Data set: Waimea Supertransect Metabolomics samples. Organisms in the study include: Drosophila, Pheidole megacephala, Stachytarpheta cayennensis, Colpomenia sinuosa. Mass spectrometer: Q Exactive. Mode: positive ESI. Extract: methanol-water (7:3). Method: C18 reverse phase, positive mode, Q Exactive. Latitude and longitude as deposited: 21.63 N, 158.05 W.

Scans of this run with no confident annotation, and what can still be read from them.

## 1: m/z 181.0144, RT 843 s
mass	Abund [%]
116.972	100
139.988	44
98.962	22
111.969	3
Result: Likely inorganic or metal-containing ion. Estimated probability 0.80.

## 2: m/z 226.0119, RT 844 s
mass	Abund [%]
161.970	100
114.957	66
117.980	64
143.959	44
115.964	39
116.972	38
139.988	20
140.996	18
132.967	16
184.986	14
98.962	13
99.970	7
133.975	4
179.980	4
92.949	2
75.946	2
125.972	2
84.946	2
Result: Likely inorganic or metal-containing ion. Estimated probability 0.80.

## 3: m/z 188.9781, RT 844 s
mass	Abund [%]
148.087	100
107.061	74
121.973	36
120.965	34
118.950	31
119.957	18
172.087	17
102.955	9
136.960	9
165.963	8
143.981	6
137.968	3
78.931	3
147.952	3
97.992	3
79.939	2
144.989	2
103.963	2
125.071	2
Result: Likely inorganic or metal-containing ion. Estimated probability 0.80.

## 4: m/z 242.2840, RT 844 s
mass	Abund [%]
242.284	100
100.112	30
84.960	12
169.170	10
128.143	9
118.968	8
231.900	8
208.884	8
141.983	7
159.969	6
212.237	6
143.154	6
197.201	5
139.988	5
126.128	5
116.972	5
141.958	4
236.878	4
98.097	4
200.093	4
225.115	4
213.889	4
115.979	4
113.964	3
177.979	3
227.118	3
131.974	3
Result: Best ion formula, uncertain: C16H36N+. A better scan would help confirm this.

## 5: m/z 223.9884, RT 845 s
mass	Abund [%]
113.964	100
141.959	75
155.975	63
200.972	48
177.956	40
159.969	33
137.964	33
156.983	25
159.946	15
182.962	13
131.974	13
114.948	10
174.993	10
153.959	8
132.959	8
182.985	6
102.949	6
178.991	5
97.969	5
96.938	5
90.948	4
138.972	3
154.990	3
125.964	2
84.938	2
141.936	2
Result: Likely inorganic or metal-containing ion. Estimated probability 0.80.

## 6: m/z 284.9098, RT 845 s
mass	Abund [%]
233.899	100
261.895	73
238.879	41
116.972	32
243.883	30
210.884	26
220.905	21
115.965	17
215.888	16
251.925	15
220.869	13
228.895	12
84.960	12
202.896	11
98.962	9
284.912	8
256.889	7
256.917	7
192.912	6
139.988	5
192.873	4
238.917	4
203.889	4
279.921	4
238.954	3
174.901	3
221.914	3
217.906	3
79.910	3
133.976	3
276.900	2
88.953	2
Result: Likely inorganic or metal-containing ion. Estimated probability 0.80.

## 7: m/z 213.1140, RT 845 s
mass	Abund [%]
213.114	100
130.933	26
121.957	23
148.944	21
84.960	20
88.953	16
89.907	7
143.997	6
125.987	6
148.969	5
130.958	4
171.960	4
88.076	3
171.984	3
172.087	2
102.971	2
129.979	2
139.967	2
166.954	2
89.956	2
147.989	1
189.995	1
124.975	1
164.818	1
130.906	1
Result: Likely inorganic or metal-containing ion. Estimated probability 0.80.

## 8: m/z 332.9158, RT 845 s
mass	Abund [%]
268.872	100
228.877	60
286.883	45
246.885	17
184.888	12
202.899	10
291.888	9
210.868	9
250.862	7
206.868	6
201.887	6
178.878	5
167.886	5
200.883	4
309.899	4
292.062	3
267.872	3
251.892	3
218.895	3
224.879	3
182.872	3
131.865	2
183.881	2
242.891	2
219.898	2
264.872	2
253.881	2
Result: Likely inorganic or metal-containing ion. Estimated probability 0.80.

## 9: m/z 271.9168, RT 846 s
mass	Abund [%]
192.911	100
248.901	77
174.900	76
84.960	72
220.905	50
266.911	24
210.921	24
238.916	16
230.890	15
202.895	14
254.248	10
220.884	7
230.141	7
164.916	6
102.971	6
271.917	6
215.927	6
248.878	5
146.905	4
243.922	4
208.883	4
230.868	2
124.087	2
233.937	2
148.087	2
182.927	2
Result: Likely inorganic or metal-containing ion. Estimated probability 0.80.

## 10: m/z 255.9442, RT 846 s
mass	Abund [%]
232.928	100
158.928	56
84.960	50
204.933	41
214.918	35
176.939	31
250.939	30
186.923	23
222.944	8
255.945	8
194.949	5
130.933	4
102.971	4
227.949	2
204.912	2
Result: Likely inorganic or metal-containing ion. Estimated probability 0.80.

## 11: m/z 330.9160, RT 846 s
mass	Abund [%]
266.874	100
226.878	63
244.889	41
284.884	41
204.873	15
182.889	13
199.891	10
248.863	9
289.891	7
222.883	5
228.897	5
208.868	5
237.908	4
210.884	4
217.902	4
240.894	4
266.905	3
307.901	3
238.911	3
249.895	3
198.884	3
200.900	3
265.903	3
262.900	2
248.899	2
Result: Likely inorganic or metal-containing ion. Estimated probability 0.80.

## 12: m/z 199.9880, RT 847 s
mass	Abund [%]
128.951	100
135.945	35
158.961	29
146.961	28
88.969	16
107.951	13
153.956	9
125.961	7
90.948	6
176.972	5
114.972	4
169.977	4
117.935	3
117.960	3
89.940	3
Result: Likely inorganic or metal-containing ion. Estimated probability 0.80.

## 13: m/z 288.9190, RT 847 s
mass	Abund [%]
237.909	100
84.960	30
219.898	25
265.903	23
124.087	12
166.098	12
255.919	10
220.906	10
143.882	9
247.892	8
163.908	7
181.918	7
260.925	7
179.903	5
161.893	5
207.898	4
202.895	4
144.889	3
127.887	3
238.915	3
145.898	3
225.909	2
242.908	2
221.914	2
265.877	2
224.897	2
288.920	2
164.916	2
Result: Likely inorganic or metal-containing ion. Estimated probability 0.80.

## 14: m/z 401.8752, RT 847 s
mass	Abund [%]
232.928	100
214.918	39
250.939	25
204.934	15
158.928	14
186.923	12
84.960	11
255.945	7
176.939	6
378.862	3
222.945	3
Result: Likely inorganic or metal-containing ion. Estimated probability 0.80.

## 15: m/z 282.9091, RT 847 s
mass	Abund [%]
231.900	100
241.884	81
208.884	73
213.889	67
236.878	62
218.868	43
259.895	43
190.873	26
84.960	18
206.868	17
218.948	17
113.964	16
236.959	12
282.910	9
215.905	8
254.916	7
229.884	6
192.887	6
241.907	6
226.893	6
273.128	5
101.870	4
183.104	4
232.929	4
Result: Likely inorganic or metal-containing ion. Estimated probability 0.80.

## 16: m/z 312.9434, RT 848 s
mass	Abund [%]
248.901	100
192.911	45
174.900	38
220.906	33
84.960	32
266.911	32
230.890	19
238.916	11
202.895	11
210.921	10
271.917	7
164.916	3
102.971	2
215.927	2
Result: Likely inorganic or metal-containing ion. Estimated probability 0.80.
